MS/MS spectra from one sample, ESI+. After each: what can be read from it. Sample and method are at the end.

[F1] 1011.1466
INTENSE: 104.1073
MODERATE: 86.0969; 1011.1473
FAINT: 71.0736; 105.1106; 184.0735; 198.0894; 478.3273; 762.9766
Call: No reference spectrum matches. Formula: undetermined. Fragments with one fitting formula: 104.1073 C5H14NO+, 86.0969 C5H12N+. Often a marker: 104.1073 (choline); isomers are possible. RT 236 s.

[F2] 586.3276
INTENSE: 104.1073; 184.0732; 195.0360; 586.3265
MODERATE: 59.0499; 86.0970; 89.0602; 102.0553; 116.9683; 124.9999
Call: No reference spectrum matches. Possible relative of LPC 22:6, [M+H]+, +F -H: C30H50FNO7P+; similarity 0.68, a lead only. Formula candidates: C25H53N3O8PS+ (75% of fragment height). Fragments with one fitting formula: 104.1073 C5H14NO+, 102.0553 C4H8NO2+, 89.0602 C4H9O2+, 86.0970 C5H12N+. Often a marker: 104.1073 (choline), 89.0602 (polyethylene glycol unit); isomers are possible. RT 167 s.

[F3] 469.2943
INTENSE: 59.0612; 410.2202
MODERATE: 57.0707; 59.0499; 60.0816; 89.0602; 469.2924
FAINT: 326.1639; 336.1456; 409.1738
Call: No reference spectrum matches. Formula: undetermined. Fragments with one fitting formula: 89.0602 C4H9O2+, 59.0499 C3H7O+. RT 136 s.

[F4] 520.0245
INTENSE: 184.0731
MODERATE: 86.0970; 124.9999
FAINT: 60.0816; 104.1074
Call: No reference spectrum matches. Formula candidates: C14H20NO16P2+ (95% of fragment height). Fragments with one fitting formula: 86.0970 C5H12N+. RT 189 s.

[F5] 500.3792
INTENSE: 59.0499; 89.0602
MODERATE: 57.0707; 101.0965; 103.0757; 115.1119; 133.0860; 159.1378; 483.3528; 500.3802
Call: Tentatively CCCCOCCOCCOCCOCCOCCOCCOCCOCCOCCCC or a related isomer (C24H50O9, [M+NH4]+). Class: Organooxygen compounds. (p = 0.51). RT 132 s.
Peak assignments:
  57.0707 = C4H9+
  59.0499 = C3H7O+
  89.0602 = C4H9O2+
  101.0965 = C6H13O+
  103.0757 = C5H11O2+
  115.1119 = C7H15O+
  133.0860 = C6H13O3+
  159.1378 = C9H19O2+
  483.3528 = C24H51O9+ loss of NH3
  500.3802 = C24H54NO9+ (precursor)
Structure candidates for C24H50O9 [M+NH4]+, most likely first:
  0.28 CCCCOCCOCCOCCOCCOCCOCCOCCOCCOCCCC
  0.03 CCCCOCCOCCOCC(C)OCC(C)OCC(C)OCC(C)OCCOCCO (in silico)
  0.69 something else

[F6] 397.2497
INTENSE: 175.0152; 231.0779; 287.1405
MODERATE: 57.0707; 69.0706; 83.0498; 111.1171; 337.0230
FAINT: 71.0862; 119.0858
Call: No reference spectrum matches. Formula: undetermined. Fragments with one fitting formula: 119.0858 C9H11+, 111.1171 C8H15+, 83.0498 C5H7O+, 71.0862 C5H11+, 69.0706 C5H9+. RT 250 s.

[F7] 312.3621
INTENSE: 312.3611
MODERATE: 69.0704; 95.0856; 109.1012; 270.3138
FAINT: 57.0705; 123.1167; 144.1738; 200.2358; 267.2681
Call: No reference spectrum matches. Formula: undetermined. Fragments with one fitting formula: 109.1012 C8H13+, 95.0856 C7H11+, 69.0704 C5H9+, 57.0705 C4H9+. RT 240 s.

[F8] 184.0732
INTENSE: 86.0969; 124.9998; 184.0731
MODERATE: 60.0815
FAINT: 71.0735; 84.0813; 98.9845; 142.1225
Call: Ion formula C5H15NO4P+; adduct and structure open. (p = 1.00). RT 215 s.
Peak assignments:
  60.0815 = C3H10N+ loss of C2H5O4P
  84.0813 = C5H10N+ loss of H5O4P
  86.0969 = C5H12N+ loss of H3PO4
  98.9845 = H4O4P+ loss of C5H11N
  124.9998 = C2H6O4P+ loss of C3H9N
  184.0731 = C5H15NO4P+ (precursor)
Structure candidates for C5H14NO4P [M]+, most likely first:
  0.48 Phosphocholine, C[N+](C)(C)CCOP(=O)([O-])O
  0.52 something else

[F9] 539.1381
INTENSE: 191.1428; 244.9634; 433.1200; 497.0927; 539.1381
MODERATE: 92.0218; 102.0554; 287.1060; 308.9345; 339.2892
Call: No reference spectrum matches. Formula: undetermined. Neutral losses: C3H6 to 497.0927. Fragments with one fitting formula: 102.0554 C4H8NO2+. RT 213 s.

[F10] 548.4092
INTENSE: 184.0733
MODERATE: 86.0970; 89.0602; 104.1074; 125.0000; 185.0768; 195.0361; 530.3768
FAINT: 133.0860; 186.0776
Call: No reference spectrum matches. Formula: undetermined. Fragments with one fitting formula: 133.0860 C6H13O3+, 104.1074 C5H14NO+, 89.0602 C4H9O2+, 86.0970 C5H12N+. Often a marker: 104.1074 (choline); isomers are possible. RT 208 s.

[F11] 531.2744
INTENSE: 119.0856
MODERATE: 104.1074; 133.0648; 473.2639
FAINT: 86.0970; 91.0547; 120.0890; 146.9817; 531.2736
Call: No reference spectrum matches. Formula: undetermined. Fragments with one fitting formula: 119.0856 C9H11+, 104.1074 C5H14NO+. RT 264 s.

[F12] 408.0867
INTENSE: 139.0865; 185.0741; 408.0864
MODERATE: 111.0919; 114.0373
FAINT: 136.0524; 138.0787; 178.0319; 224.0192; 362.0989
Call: Ion formula probably C18H22N3O2S3+. (p = 0.69). RT 148 s.
Peak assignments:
  111.0919 = C6H11N2+
  114.0373 = C5H8NS+
  139.0865 = C7H11N2O+
  178.0319 = C9H8NOS+
  185.0741 = C8H13N2OS+
  362.0989 = C17H20N3O2S2+ loss of CH2S
  408.0864 = C18H22N3O2S3+ (precursor)
Structure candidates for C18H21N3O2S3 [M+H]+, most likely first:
  0.17 CN1C2SCC1(C)C(=O)N1C2CSC1C1CSC(c2ccccc2O)=N1 (in silico)
  0.83 something else

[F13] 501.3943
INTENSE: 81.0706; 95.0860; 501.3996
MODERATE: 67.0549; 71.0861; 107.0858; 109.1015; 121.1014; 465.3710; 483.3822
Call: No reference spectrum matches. Formula: undetermined. Fragments with one fitting formula: 121.1014 C9H13+, 109.1015 C8H13+, 107.0858 C8H11+, 95.0860 C7H11+, 81.0706 C6H9+, 71.0861 C5H11+, 67.0549 C5H7+. RT 271 s.

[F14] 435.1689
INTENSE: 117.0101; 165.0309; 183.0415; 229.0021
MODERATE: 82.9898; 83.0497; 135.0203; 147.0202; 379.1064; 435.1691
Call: Likely formula C19H32O7P2 ([M+H]+, ion C19H33O7P2+). Class: Benzene and substituted derivatives. (p = 0.95). RT 231 s.
Peak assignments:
  82.9898 = H4O3P+
  83.0497 = C5H7O+
  135.0203 = C4H8O3P+
  147.0202 = C5H8O3P+
  165.0309 = C5H10O4P+
  435.1691 = C19H33O7P2+ (precursor)
Structure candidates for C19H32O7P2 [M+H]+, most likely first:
  0.20 CC(C)(C)c1ccc(OP2OCC(CO)(COP(O)O)CO2)c(C(C)(C)C)c1 (in silico)
  0.80 something else

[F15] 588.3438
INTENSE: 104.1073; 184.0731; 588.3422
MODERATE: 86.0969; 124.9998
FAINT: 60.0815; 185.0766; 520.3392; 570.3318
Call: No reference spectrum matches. Formula: undetermined. Fragments with one fitting formula: 104.1073 C5H14NO+, 86.0969 C5H12N+, 60.0815 C3H10N+. Often a marker: 104.1073 (choline); isomers are possible. RT 193 s.

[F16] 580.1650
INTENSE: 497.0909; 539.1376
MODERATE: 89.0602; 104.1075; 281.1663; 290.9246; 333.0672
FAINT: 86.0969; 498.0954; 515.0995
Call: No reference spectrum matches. Formula: undetermined. Fragments with one fitting formula: 104.1075 C5H14NO+, 89.0602 C4H9O2+, 86.0969 C5H12N+. Often a marker: 104.1075 (choline); isomers are possible. RT 222 s.

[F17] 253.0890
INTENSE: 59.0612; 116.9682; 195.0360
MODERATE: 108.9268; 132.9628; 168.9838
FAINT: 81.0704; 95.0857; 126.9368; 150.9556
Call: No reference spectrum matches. Formula: undetermined. Fragments with one fitting formula: 95.0857 C7H11+, 81.0704 C6H9+. RT 224 s.

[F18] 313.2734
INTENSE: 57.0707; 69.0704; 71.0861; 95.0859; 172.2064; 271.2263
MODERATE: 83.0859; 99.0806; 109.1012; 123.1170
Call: Likely formula C19H36O3 ([M+H]+, ion C19H37O3+). (p = 0.70). RT 225 s.
Peak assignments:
  57.0707 = C4H9+
  69.0704 = C5H9+
  71.0861 = C5H11+
  83.0859 = C6H11+
  95.0859 = C7H11+
  99.0806 = C6H11O+
  109.1012 = C8H13+
  123.1170 = C9H15+ loss of C10H22O3

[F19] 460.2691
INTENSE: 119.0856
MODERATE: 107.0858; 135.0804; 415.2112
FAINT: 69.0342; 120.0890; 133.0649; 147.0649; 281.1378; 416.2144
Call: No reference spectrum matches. Formula candidates: C26H38NO6+ (80% of fragment height). If C26H38NO6+: assigned ions: 415.2112 C24H31O6+, 135.0804 C9H11O+, 119.0856 C9H11+, 107.0858 C8H11+, 69.0342 C4H5O+. RT 138 s.

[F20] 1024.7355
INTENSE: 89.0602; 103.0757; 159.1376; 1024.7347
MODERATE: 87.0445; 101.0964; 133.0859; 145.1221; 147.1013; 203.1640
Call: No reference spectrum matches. Formula: undetermined. Fragments with one fitting formula: 133.0859 C6H13O3+, 103.0757 C5H11O2+, 101.0964 C6H13O+, 89.0602 C4H9O2+, 87.0445 C4H7O2+. Often a marker: 133.0859 (polyethylene glycol unit), 89.0602 (polyethylene glycol unit); isomers are possible. RT 149 s.

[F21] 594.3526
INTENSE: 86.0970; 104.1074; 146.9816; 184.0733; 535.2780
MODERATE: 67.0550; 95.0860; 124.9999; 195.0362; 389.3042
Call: Tentatively the lipid LPC 22:4 (C30H54NO7P, [M+Na]+). (p = 0.53). RT 225 s.
Peak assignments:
  67.0550 = C5H7+
  86.0970 = C5H12N+
  95.0860 = C7H11+
  104.1074 = C5H14NO+
  146.9816 = C2H5NaO4P+
  389.3042 = C23H42NaO3+

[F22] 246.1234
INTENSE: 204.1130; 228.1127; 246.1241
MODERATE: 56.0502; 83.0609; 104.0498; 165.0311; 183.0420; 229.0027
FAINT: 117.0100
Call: Ion formula C13H16N3O2+; adduct and structure open. RT 142 s.

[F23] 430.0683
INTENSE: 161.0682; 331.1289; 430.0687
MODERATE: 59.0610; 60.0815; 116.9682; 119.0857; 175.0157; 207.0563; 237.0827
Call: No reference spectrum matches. Formula: undetermined. Fragments with one fitting formula: 119.0857 C9H11+, 60.0815 C3H10N+, 59.0610 C2H7N2+. RT 149 s.

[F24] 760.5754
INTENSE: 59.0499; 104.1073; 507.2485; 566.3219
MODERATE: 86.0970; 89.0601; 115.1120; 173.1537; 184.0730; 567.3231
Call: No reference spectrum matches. Formula: undetermined. Fragments with one fitting formula: 115.1120 C7H15O+, 104.1073 C5H14NO+, 89.0601 C4H9O2+, 86.0970 C5H12N+. Often a marker: 104.1073 (choline), 89.0601 (polyethylene glycol unit); isomers are possible. RT 190 s.

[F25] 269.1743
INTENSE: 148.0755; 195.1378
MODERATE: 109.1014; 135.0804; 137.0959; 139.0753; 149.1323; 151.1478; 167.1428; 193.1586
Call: Likely formula C15H24O4 ([M+H]+, ion C15H25O4+). (p = 0.90). RT 133 s.
Peak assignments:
  109.1014 = C8H13+ loss of C7H12O4
  135.0804 = C9H11O+ loss of C6H14O3
  137.0959 = C9H13O+ loss of C6H12O3
  139.0753 = C8H11O2+ loss of C7H14O2
  149.1323 = C11H17+ loss of C4H8O4
  151.1478 = C11H19+ loss of C4H6O4
  167.1428 = C11H19O+ loss of C4H6O3
  193.1586 = C13H21O+ loss of C2H4O3
  195.1378 = C12H19O2+ loss of C3H6O2

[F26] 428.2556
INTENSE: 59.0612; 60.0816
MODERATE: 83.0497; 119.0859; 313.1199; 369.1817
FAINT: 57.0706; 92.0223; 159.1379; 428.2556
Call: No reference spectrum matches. Formula: undetermined. Fragments with one fitting formula: 119.0859 C9H11+, 83.0497 C5H7O+, 60.0816 C3H10N+, 57.0706 C4H9+. RT 144 s.

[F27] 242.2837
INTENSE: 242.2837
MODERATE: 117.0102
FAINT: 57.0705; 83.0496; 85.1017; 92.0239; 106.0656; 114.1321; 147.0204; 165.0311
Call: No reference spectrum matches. Formula: undetermined. Fragments with one fitting formula: 85.1017 C6H13+, 57.0705 C4H9+. RT 189 s.

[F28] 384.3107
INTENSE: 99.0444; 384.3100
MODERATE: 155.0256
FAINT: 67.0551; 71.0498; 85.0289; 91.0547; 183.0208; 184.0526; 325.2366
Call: Probably CAR 15:1, C22H42NO4, as [M]+. (p = 0.80). RT 160 s.
Peak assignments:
  85.0289 = C4H5O2+
  99.0444 = C5H7O2+
  384.3100 = C22H42NO4+ (precursor)

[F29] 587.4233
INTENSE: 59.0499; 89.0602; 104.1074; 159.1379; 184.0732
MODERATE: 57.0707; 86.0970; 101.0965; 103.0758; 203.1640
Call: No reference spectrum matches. Formula: undetermined. Fragments with one fitting formula: 104.1074 C5H14NO+, 103.0758 C5H11O2+, 101.0965 C6H13O+, 89.0602 C4H9O2+, 86.0970 C5H12N+. Often a marker: 104.1074 (choline), 89.0602 (polyethylene glycol unit); isomers are possible. RT 153 s.

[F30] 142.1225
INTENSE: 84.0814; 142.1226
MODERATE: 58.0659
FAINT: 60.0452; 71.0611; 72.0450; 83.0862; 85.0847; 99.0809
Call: Likely formula C8H15NO ([M+H]+, ion C8H16NO+). (p = 0.72). RT 173 s.
Peak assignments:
  58.0659 = C3H8N+ loss of C5H8O
  72.0450 = C3H6NO+ loss of C5H10
  84.0814 = C5H10N+ loss of C3H6O
  142.1226 = C8H16NO+ (precursor)

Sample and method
Source: Homo sapiens
Instrument: Q-Exactive MS
Study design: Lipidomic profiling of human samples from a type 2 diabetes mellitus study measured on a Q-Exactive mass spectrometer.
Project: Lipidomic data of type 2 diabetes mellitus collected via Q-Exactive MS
Keywords: metabolomics
Accession: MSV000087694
